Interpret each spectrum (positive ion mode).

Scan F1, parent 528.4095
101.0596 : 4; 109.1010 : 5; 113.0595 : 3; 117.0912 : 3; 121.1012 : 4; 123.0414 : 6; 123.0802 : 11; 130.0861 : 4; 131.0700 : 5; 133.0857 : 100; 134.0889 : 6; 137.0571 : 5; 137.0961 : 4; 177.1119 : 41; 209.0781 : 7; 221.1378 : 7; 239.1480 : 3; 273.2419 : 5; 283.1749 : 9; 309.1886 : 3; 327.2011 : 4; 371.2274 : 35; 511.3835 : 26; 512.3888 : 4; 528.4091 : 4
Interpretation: Ion C26H58NO9+, likely [M+NH4]+ of C26H54O9; structure open. Class: Organooxygen compounds. It comes off at 7.3 min.
Chance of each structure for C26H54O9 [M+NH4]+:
  CCCCCCCCCCOCCOCCOCCOCCOCCOCCOCCOCCO (47%)
  not listed (53%)
Annotated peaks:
  101.0596: C5H9O2+
  109.1010: C8H13+
  123.0802: C8H11O+
  131.0700: C6H11O3+
  133.0857: C6H13O3+
  177.1119: C8H17O4+
  221.1378: C10H21O5+
  273.2419: C16H33O3+
  283.1749: C12H27O7+
  371.2274: C16H35O9+
  511.3835: C26H55O9+
  528.4091: precursor

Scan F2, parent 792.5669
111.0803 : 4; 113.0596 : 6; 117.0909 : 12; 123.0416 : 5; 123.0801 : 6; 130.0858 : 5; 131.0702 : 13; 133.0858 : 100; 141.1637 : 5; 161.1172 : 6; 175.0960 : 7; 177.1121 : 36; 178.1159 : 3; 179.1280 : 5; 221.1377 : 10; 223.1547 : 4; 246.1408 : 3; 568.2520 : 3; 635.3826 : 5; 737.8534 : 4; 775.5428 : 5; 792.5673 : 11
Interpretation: Likely CCCCCCCCCCOCCOCCOCCOCCOCCOCCOCCOCCOCCOCCOCCOCCOCCOCCO or a close isomer (C38H78O15, [M+NH4]+). Class: Organooxygen compounds. It comes off at 7.2 min.
Chance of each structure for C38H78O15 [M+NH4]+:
  CCCCCCCCCCOCCOCCOCCOCCOCCOCCOCCOCCOCCOCCOCCOCCOCCOCCO (74%)
  not listed (26%)
Annotated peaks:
  111.0803: C7H11O+
  113.0596: C6H9O2+
  117.0909: C6H13O2+
  123.0801: C8H11O+
  131.0702: C6H11O3+
  133.0858: C6H13O3+
  141.1637: C10H21+
  161.1172: C8H17O3+
  175.0960: C8H15O4+
  177.1121: C8H17O4+
  179.1280: C8H19O4+
  221.1377: C10H21O5+
  223.1547: C10H23O5+
  635.3826: C28H59O15+
  775.5428: C38H79O15+
  792.5673: precursor

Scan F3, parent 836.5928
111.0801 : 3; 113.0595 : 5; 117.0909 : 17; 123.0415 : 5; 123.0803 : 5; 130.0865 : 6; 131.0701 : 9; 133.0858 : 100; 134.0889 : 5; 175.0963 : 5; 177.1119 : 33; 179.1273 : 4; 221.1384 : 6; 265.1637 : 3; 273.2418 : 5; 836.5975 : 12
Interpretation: Tentatively CCCCCCCCCCOCCOCCOCCOCCOCCOCCOCCOCCOCCOCCOCCOCCOCCOCCOCCO or a related isomer (C40H82O16, [M+NH4]+). Class: Organooxygen compounds. It comes off at 7.2 min.
Chance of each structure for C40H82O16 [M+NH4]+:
  CCCCCCCCCCOCCOCCOCCOCCOCCOCCOCCOCCOCCOCCOCCOCCOCCOCCOCCO (55%)
  not listed (45%)
Annotated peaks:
  113.0595: C6H9O2+
  117.0909: C6H13O2+
  123.0803: C8H11O+
  131.0701: C6H11O3+
  133.0858: C6H13O3+
  175.0963: C8H15O4+
  177.1119: C8H17O4+
  179.1273: C8H19O4+
  221.1384: C10H21O5+
  273.2418: C16H33O3+
  836.5975: precursor

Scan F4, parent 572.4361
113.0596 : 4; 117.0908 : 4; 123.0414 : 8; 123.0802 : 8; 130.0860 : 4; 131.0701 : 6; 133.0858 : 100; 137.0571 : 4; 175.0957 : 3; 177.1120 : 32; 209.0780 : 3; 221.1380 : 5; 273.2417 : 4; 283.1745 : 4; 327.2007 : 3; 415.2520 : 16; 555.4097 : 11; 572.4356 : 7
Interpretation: Best ion formula, uncertain: C28H62NO10+. It comes off at 7.3 min.
Chance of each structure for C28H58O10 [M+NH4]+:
  CCCCCCCCCCOCCOCCOCCOCCOCCOCCOCCOCCOCCO (16%)
  OCCOCCOCCOCCOCCCCCCCCCCCCOCCOCCOCCOCCO (7%)
  not listed (77%)
Annotated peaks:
  123.0802: C8H11O+
  131.0701: C6H11O3+
  133.0858: C6H13O3+
  177.1120: C8H17O4+
  221.1380: C10H21O5+
  273.2417: C16H33O3+
  283.1745: C12H27O7+
  415.2520: C18H39O10+
  555.4097: C28H59O10+
  572.4356: precursor

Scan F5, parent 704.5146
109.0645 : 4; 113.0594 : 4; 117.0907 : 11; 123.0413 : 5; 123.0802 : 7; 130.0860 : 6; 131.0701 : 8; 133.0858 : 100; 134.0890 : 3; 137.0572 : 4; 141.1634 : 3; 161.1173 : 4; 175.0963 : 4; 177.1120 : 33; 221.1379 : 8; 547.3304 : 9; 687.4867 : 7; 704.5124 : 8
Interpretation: Tentatively CCCCCCCCCCOCCOCCOCCOCCOCCOCCOCCOCCOCCOCCOCCOCCO or a related isomer (C34H70O13, [M+NH4]+). Class: Organooxygen compounds. It comes off at 7.2 min.
Chance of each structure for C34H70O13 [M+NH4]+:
  CCCCCCCCCCOCCOCCOCCOCCOCCOCCOCCOCCOCCOCCOCCOCCO (51%)
  not listed (49%)
Annotated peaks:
  109.0645: C7H9O+
  113.0594: C6H9O2+
  117.0907: C6H13O2+
  123.0802: C8H11O+
  131.0701: C6H11O3+
  133.0858: C6H13O3+
  175.0963: C8H15O4+
  177.1120: C8H17O4+
  221.1379: C10H21O5+
  547.3304: C24H51O13+
  687.4867: C34H71O13+
  704.5124: precursor

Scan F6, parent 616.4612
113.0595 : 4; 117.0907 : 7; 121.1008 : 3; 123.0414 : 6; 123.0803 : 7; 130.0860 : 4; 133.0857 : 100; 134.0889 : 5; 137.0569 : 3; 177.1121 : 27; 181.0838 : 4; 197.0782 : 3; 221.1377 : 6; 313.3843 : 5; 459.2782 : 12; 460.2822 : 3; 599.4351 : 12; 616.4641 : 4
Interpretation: Tentatively CCCCCCCCCCOCCOCCOCCOCCOCCOCCOCCOCCOCCOCCO or a related isomer (C30H62O11, [M+NH4]+). It comes off at 7.3 min.
Chance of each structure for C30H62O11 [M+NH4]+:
  CCCCCCCCCCOCCOCCOCCOCCOCCOCCOCCOCCOCCOCCO (52%)
  not listed (48%)
Annotated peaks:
  113.0595: C6H9O2+
  117.0907: C6H13O2+
  123.0803: C8H11O+
  133.0857: C6H13O3+
  177.1121: C8H17O4+
  221.1377: C10H21O5+
  459.2782: C20H43O11+
  599.4351: C30H63O11+
  616.4641: precursor

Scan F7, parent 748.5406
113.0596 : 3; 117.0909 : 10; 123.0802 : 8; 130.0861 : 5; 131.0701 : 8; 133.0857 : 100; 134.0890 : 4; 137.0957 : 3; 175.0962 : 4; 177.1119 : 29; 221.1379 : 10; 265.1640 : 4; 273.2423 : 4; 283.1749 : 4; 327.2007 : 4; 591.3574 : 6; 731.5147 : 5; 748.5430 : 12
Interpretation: Tentatively CCCCCCCCCCOCCOCCOCCOCCOCCOCCOCCOCCOCCOCCOCCOCCOCCO or a related isomer (C36H74O14, [M+NH4]+). Class: Organooxygen compounds. It comes off at 7.2 min.
Chance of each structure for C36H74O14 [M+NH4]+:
  CCCCCCCCCCOCCOCCOCCOCCOCCOCCOCCOCCOCCOCCOCCOCCOCCO (63%)
  not listed (37%)
Annotated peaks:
  117.0909: C6H13O2+
  123.0802: C8H11O+
  131.0701: C6H11O3+
  133.0857: C6H13O3+
  177.1119: C8H17O4+
  221.1379: C10H21O5+
  273.2423: C16H33O3+
  283.1749: C12H27O7+
  591.3574: C26H55O14+
  731.5147: C36H75O14+
  748.5430: precursor

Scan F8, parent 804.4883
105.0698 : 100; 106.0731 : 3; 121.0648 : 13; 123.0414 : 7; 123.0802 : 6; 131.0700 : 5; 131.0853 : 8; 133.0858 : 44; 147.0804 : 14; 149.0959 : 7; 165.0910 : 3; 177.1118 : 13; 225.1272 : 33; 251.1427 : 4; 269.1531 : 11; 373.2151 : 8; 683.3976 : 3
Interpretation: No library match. No formula scored well. Small ions: 149.0959 C10H13O+, 133.0858 C6H13O3+, 131.0853 C10H11+, 123.0802 C8H11O+, 121.0648 C8H9O+, 105.0698 C8H9+. Often a marker: 133.0858 (polyethylene glycol unit); isomers are possible. It comes off at 7.5 min.

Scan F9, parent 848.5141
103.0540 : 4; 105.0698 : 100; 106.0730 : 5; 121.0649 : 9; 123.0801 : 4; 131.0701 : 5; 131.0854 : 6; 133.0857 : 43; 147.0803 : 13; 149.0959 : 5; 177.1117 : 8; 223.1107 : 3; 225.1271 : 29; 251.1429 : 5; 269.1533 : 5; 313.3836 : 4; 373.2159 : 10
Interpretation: Best ion formula, uncertain: C46H74NO13+. It comes off at 7.5 min.
Annotated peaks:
  105.0698: C8H9+
  121.0649: C8H9O+
  131.0701: C6H11O3+
  131.0854: C10H11+
  147.0803: C10H11O+
  149.0959: C10H13O+
  225.1271: C16H17O+
  251.1429: C18H19O+
  269.1533: C18H21O2+
  373.2159: C26H29O2+

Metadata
Organism or sample type: Mus musculus
Instrument: Q Exactive
Extract: methanol-water (1:1), C18 fractions
Method: Q Exactive, C18 reverse phase, ESI positive, data-dependent MS/MS
Material: primary neuronal culture
Dataset: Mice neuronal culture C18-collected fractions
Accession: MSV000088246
